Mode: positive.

{"spectrum": "F1", "chargeState": "1+", "pepmass": 284.1386, "peaks": {"57.071": [74, "C4H9+"], "69.070": [54, "C5H9+"], "71.086": [89, "C5H11+"], "80.949": 50, "83.075": 44, "83.086": [95, "C6H11+"], "84.045": [46, "C4H6NO+"], "89.061": 243, "91.055": [237, "C7H7+ (C9H11N3O2 lost)"], "94.066": [59, "C6H8N+ (C10H10N2O2 lost)"], "95.086": [59, "C7H11+ (C9H7N3O2 lost)"], "119.061": [104, "C7H7N2+ (C9H11NO2 lost)"], "135.118": 57, "148.076": [432, "C9H10NO+ (C7H8N2O lost)"], "194.979": 52, "195.094": 63, "212.118": [551, "C13H14N3+ (C3H4O2 lost)"], "213.123": 49, "244.244": 54, "284.139": [999, "precursor"]}}
Annotation: Best ion formula, uncertain: C16H18N3O2+. A better scan would help confirm this. RT = 91 s

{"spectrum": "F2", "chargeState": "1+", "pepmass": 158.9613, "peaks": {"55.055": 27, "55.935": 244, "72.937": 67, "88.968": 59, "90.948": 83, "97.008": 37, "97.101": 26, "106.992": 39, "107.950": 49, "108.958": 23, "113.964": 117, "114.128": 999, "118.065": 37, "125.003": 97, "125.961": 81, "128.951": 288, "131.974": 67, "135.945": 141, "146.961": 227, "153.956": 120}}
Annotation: Reads as inorganic or metal-containing ion. RT = 93 s

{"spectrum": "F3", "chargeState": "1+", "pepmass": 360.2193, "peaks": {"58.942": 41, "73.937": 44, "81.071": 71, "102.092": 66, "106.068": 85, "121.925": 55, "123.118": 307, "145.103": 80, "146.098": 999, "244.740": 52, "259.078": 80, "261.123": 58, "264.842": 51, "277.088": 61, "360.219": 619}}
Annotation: Low-mass fragments fit 102.092 C5H12NO+, 81.071 C6H9+. RT = 90 s

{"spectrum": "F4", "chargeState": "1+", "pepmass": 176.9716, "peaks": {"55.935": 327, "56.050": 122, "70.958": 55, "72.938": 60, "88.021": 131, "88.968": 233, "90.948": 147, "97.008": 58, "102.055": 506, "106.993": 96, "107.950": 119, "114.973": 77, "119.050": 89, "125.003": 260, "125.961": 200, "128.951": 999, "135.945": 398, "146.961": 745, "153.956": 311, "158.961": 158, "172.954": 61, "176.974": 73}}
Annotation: Reads as inorganic or metal-containing ion. RT = 93 s

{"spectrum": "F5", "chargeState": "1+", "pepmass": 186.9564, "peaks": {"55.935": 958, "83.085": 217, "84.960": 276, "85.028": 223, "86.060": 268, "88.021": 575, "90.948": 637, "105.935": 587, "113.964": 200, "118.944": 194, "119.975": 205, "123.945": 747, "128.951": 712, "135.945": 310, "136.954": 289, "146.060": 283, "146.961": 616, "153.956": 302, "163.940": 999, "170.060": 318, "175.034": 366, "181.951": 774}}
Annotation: Reads as inorganic or metal-containing ion. RT = 87 s

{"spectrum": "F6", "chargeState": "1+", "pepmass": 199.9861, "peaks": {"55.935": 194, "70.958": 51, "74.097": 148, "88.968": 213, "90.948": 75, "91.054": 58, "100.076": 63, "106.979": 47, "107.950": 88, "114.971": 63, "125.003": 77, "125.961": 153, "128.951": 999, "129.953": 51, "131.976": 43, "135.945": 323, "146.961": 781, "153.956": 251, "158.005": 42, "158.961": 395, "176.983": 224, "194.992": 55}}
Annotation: Reads as inorganic or metal-containing ion. RT = 91 s

{"spectrum": "F7", "chargeState": "1+", "pepmass": 357.2117, "peaks": {"55.055": [57, "C4H7+"], "57.034": [224, "C3H5O+"], "71.050": [72, "C4H7O+"], "71.086": [127, "C5H11+"], "81.070": [106, "C6H9+"], "83.086": [81, "C6H11+"], "99.080": [999, "C6H11O+"], "103.040": [326, "C4H7O3+"], "145.103": 153, "173.117": [494, "C9H17O3+ (C6H16O6 lost)"], "204.225": 67, "265.167": 142, "293.078": 70, "328.794": 65, "357.215": [103, "precursor"]}}
Annotation: Tentatively CCC(COCC(O)CO)(COCC(O)CO)COCC(O)CO (C15H32O9, [M+H]+). Likely class: Glycerolipids. RT = 89 s.
Chance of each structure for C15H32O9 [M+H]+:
CCC(COCC(O)CO)(COCC(O)CO)COCC(O)CO: 52%
3-[5,6-bis(2,3-dihydroxypropoxy)hexoxy]propane-1,2-diol, OCC(O)COCCCCC(COCC(O)CO)OCC(O)CO: 4%
CCC(COC(CO)CO)(COC(CO)CO)COC(CO)CO (in silico): 4%
none of these: 40%

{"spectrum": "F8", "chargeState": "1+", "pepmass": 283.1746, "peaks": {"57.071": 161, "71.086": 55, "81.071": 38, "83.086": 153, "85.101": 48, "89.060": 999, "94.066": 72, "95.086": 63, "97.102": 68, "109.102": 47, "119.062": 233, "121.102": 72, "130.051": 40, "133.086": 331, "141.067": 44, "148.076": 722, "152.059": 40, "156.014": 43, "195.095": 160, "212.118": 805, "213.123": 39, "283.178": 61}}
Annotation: Ion formula C12H27O7+; adduct and structure open. A better scan would help confirm this. Much of the strong signal is not assigned to this ion. RT = 88 s

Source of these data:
Sample origin: Homo sapiens
MS platform: Q Exactive
Preparation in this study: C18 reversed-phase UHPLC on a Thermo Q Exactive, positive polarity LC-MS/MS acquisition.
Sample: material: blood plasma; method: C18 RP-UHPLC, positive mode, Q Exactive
Project: ONR HumanStudy
Tags: Sleep
